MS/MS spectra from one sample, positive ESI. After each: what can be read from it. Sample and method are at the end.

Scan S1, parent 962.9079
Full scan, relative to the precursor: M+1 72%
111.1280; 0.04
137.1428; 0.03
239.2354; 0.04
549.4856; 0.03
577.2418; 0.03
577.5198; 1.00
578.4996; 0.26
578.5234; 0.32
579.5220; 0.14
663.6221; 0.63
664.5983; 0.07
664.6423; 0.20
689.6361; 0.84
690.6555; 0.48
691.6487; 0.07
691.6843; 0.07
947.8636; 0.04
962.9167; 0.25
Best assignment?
Composition C61H120NO6+; not identified further. This scan alone may not settle the call. tR 11.3 min. CE 20.

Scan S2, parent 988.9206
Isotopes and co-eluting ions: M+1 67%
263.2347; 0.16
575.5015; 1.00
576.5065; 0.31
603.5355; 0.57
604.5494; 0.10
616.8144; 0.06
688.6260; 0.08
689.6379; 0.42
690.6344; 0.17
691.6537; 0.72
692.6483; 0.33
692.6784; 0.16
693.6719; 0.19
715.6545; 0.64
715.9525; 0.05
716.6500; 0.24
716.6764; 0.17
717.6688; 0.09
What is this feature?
Composition C63H122NO6+; not identified further. This scan alone may not settle the call. tR 11.4 min. CE 20.

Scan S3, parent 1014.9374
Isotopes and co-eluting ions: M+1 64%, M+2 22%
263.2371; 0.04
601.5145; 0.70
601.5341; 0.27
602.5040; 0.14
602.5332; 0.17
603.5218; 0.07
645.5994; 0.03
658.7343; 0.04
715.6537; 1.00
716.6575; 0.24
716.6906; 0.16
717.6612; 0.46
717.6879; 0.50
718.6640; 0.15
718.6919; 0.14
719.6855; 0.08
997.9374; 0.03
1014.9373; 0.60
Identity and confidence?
Composition C65H124NO6+; not identified further. This scan alone may not settle the call. tR 11.4 min. CE 20.

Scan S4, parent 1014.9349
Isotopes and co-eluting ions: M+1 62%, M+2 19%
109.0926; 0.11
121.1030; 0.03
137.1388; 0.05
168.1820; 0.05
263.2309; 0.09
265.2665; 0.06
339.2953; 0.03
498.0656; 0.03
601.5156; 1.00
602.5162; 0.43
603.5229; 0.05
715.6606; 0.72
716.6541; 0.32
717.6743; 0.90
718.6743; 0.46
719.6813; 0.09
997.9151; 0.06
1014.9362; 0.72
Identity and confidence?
Composition C65H124NO6+; not identified further. Likely class: Glycerolipids. tR 11.4 min. CE 20.

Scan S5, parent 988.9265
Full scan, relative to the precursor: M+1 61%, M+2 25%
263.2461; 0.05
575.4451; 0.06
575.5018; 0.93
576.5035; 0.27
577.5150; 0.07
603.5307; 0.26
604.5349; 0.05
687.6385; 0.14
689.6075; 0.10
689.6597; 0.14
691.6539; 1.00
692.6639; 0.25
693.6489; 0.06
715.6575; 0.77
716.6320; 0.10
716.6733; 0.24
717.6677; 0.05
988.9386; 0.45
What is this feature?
Composition C63H122NO6+; not identified further. Likely class: Glycerolipids. This scan alone may not settle the call. tR 11.4 min. CE 20.

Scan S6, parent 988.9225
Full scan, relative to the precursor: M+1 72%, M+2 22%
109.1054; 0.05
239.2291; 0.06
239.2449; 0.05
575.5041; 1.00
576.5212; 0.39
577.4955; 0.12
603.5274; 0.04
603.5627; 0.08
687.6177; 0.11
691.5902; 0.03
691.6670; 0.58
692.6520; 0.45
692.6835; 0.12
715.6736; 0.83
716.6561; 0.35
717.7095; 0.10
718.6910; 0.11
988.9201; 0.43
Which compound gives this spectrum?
Tentative composition C63H122NO6+. Likely class: Glycerolipids. This scan alone may not settle the call. tR 11.4 min. CE 20.

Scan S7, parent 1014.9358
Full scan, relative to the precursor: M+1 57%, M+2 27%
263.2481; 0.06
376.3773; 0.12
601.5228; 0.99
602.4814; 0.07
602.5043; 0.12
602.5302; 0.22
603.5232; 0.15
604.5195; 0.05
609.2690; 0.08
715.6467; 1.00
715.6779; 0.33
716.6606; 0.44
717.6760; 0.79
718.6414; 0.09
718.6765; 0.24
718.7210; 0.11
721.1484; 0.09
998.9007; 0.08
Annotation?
Composition C65H124NO6+; not identified further. Likely class: Glycerolipids. This scan alone may not settle the call. tR 11.5 min. CE 20.

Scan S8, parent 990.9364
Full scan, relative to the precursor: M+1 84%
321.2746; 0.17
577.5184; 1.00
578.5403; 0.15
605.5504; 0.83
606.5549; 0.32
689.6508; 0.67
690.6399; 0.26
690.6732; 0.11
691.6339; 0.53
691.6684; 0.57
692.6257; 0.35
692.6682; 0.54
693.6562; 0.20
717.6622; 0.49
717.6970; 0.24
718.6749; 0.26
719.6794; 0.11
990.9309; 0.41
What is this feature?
Composition C63H124NO6+; not identified further. Likely class: Glycerolipids. This scan alone may not settle the call. tR 11.8 min. CE 20.

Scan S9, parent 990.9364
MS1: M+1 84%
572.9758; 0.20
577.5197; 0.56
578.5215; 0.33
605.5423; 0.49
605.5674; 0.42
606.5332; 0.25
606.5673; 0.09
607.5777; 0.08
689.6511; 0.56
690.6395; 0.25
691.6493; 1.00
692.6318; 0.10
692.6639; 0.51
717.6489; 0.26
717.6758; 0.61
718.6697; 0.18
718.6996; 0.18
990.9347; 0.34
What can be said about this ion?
Composition C63H124NO6+; not identified further. This scan alone may not settle the call. tR 11.8 min. CE 20.

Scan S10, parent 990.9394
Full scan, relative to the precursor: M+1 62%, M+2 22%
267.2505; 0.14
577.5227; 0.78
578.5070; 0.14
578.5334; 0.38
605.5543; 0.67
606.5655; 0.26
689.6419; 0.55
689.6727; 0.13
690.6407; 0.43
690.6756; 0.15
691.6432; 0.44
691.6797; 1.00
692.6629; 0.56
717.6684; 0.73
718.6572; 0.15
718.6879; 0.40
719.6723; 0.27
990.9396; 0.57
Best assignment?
Composition C63H124NO6+; not identified further. This scan alone may not settle the call. tR 11.8 min. CE 20.

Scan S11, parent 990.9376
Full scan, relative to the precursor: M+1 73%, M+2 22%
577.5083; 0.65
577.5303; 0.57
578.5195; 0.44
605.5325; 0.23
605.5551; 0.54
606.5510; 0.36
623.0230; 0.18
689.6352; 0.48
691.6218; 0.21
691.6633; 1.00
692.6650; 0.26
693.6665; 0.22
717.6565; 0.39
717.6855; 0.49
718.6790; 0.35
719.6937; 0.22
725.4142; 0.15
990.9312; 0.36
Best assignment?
Composition C63H124NO6+; not identified further. This scan alone may not settle the call. tR 11.8 min. CE 20.

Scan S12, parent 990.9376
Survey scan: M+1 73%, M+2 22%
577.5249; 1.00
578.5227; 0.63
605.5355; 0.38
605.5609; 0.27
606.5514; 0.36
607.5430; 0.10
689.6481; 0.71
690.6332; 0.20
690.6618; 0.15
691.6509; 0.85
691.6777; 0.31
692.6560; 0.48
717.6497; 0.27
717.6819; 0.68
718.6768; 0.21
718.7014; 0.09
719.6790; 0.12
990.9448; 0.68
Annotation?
Composition C63H124NO6+; not identified further. This scan alone may not settle the call. tR 11.8 min. CE 20.

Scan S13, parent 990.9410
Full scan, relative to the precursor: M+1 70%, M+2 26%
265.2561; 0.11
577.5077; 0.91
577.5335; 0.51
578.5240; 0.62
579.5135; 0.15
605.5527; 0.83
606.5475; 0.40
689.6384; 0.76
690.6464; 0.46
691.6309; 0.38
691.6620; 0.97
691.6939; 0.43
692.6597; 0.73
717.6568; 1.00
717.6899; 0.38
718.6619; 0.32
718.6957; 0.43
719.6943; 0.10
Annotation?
Composition C63H124NO6+; not identified further. This scan alone may not settle the call. tR 11.8 min. CE 20.

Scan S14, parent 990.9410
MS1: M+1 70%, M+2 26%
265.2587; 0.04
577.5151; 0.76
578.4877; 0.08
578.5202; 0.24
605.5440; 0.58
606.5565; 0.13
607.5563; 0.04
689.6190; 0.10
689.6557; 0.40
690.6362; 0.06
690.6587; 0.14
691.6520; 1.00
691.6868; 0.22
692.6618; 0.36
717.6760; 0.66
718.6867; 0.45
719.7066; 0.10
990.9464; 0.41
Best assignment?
Composition C63H124NO6+; not identified further. This scan alone may not settle the call. tR 11.8 min. CE 20.

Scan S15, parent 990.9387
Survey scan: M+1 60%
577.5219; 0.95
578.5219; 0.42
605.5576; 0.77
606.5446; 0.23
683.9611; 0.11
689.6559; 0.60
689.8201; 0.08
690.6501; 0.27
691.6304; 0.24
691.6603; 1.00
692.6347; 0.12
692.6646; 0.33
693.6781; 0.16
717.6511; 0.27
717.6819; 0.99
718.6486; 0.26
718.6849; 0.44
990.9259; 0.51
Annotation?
Composition C63H124NO6+; not identified further. tR 11.8 min. CE 20.

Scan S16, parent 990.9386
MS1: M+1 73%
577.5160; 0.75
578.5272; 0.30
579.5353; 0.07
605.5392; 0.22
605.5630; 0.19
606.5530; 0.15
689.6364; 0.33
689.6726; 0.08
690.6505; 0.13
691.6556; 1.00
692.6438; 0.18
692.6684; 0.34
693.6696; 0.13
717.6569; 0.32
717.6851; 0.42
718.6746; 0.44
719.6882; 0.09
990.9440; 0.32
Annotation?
Composition C63H124NO6+; not identified further. This scan alone may not settle the call. tR 11.8 min. CE 20.

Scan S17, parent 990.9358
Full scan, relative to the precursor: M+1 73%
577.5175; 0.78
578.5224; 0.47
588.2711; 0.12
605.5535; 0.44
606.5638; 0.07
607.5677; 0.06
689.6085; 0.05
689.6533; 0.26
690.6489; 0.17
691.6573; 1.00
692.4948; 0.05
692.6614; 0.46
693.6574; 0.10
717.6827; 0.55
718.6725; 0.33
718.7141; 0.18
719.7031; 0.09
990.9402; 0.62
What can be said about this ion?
Composition C63H124NO6+; not identified further. This scan alone may not settle the call. tR 11.8 min. CE 20.

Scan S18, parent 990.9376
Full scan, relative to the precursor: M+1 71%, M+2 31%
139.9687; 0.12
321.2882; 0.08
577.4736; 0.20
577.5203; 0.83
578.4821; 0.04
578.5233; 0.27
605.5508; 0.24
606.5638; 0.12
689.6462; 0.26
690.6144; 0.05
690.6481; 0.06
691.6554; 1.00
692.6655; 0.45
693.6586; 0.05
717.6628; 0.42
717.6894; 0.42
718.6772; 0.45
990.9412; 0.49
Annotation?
Composition C63H124NO6+; not identified further. This scan alone may not settle the call. tR 11.8 min. CE 20.

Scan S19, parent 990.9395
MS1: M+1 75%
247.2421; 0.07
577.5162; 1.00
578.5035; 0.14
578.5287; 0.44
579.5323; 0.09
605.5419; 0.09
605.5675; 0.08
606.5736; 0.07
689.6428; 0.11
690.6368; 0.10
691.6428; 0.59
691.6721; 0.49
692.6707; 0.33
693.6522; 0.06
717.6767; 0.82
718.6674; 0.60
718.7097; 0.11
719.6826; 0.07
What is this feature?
Composition C63H124NO6+; not identified further. Likely class: Glycerolipids. This scan alone may not settle the call. tR 11.9 min. CE 20.

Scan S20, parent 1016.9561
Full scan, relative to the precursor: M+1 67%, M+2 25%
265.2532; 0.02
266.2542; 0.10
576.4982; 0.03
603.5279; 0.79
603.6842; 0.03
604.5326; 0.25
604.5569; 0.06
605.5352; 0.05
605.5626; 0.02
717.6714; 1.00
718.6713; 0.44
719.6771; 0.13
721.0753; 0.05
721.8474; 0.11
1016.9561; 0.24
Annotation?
Composition C65H126NO6+; not identified further. This scan alone may not settle the call. tR 11.9 min. CE 20.

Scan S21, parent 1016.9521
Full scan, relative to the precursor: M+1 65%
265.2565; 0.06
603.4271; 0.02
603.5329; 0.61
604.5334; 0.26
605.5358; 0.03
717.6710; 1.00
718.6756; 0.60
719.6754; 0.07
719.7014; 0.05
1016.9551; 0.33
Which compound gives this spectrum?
Composition C65H126NO6+; not identified further. This scan alone may not settle the call. tR 11.9 min. CE 20.

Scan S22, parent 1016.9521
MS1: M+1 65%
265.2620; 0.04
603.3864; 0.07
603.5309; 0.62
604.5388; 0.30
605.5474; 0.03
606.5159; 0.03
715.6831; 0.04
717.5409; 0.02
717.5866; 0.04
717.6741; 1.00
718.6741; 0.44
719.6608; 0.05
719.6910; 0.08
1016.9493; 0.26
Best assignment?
Composition C65H126NO6+; not identified further. This scan alone may not settle the call. tR 11.9 min. CE 20.

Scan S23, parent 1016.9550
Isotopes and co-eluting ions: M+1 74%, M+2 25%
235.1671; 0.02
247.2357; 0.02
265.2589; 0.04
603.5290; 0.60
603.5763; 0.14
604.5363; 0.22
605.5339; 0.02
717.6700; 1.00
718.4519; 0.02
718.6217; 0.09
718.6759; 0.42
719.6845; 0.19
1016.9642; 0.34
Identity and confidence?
Composition C65H126NO6+; not identified further. This scan alone may not settle the call. tR 11.9 min. CE 20.

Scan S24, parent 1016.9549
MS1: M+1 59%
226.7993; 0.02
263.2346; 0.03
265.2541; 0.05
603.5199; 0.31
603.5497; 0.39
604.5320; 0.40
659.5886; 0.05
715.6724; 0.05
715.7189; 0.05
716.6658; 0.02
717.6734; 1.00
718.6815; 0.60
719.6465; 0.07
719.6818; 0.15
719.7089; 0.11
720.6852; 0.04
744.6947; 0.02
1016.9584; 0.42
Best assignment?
Composition C65H126NO6+; not identified further. This scan alone may not settle the call. tR 11.9 min. CE 20.

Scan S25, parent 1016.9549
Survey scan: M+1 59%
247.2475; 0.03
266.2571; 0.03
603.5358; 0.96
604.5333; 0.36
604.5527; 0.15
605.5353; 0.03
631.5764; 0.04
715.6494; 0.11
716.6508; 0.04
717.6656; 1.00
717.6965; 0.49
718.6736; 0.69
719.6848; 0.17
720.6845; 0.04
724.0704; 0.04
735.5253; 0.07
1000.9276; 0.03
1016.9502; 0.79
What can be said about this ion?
No confident formula. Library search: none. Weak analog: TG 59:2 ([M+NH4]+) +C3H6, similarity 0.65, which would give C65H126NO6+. tR 12.0 min. CE 20.

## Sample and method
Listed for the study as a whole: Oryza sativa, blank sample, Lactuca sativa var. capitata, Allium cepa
Mass spectrometer: Waters Xevo G2 Q-Tof
Sample metadata: organism: Oryza rufipogon; tissue: caryopsis; biomaterial provider: National BioResource Project; strain: W1866
Data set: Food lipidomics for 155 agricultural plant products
